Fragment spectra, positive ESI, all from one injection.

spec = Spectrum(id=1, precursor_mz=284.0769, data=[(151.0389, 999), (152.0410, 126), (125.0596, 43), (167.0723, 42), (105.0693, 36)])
Ion formula probably C12H14NO7+. Retention time: 70 s.
Annotated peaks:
  125.0596 = C7H9O2+
  151.0389 = C8H7O3+

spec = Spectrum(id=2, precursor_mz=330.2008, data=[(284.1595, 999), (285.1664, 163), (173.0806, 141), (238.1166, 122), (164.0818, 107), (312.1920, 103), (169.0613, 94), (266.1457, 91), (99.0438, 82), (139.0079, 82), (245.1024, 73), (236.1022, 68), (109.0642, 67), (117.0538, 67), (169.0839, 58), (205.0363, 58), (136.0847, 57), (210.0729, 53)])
Precursor loses C2H6O to 284.1595. Small ions: 117.0538 C5H9O3+. Ranked ion formulas (unconfirmed): C15H28N3O5+ (score 0.10, explains 66%). Retention time: 190 s.

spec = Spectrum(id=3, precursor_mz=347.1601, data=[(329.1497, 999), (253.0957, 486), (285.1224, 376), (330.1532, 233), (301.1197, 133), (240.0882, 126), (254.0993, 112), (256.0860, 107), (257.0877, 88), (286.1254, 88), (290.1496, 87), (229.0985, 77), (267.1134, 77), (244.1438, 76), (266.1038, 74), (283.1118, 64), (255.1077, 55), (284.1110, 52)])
Likely formula C18H22N2O5 ([M+H]+, ion C18H23N2O5+). Retention time: 207 s.
Annotated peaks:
  240.0882 = C14H12N2O2+•
  253.0957 = C15H13N2O2+
  267.1134 = C16H15N2O2+
  285.1224 = C16H17N2O3+
  329.1497 = C18H21N2O4+

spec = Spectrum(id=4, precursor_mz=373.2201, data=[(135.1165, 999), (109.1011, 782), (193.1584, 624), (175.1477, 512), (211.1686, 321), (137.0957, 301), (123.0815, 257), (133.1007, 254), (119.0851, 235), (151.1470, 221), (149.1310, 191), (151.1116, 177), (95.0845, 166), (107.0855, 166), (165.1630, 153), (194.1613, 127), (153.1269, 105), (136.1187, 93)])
Likely formula C19H32O7 ([M+H]+, ion C19H33O7+). Class: Fatty Acyls. Retention time: 244 s.
Annotated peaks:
  95.0845 = C7H11+
  107.0855 = C8H11+
  109.1011 = C8H13+
  119.0851 = C9H11+
  133.1007 = C10H13+
  135.1165 = C10H15+
  137.0957 = C9H13O+
  151.1116 = C10H15O+
  151.1470 = C11H19+
  153.1269 = C10H17O+
  165.1630 = C12H21+
  175.1477 = C13H19+
  193.1584 = C13H21O+
  211.1686 = C13H23O2+
Chance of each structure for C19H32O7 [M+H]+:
  CC1=CC(=O)CC(C)(C)C1CCC(C)OC1OC(CO)C(O)C(O)C1O: 12%
  none of these: 88%

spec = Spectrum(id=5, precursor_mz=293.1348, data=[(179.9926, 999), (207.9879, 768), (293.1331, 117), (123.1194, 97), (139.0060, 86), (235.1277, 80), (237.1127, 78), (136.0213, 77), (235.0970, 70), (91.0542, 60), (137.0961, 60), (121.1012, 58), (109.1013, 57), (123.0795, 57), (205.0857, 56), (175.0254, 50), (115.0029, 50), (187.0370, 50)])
Small ions: 137.0961 C9H13O+, 121.1012 C9H13+, 109.1013 C8H13+, 91.0542 C7H7+. Retention time: 298 s.

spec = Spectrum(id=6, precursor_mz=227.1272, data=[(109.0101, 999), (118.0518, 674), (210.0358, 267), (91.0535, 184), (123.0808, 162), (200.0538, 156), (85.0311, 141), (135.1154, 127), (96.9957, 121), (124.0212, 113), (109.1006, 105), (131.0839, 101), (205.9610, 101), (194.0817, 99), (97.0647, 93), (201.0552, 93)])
Ion formula probably C12H19O4+. This spectrum alone may not be enough to confirm it. Retention time: 335 s.

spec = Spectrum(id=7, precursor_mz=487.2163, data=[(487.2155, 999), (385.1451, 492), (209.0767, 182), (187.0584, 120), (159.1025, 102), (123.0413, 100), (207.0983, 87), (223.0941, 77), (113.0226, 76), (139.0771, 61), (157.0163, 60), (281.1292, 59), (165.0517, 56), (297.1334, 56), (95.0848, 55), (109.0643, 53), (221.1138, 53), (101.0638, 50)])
Small ions: 113.0226 C5H5O3+, 95.0848 C7H11+. Retention time: 343 s.

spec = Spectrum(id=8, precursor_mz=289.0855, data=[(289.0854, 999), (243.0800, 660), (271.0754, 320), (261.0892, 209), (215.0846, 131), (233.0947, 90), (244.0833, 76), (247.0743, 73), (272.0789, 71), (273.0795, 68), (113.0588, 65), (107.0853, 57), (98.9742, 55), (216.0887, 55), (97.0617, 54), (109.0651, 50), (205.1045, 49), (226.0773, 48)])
Likely formula C19H12O3 ([M+H]+, ion C19H13O3+). Retention time: 348 s.
Annotated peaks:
  215.0846 = C17H11+
  233.0947 = C17H13O+
  243.0800 = C18H11O+
  247.0743 = C17H11O2+
  261.0892 = C18H13O2+
  271.0754 = C19H11O2+
  289.0854 = C19H13O3+ precursor

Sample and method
Source given for the study: food metagenome
Mass spectrometer: maXis
Sample: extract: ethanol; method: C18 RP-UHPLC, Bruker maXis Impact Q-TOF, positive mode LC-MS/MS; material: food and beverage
Data set: Global Foodomics dataset 3500
Repository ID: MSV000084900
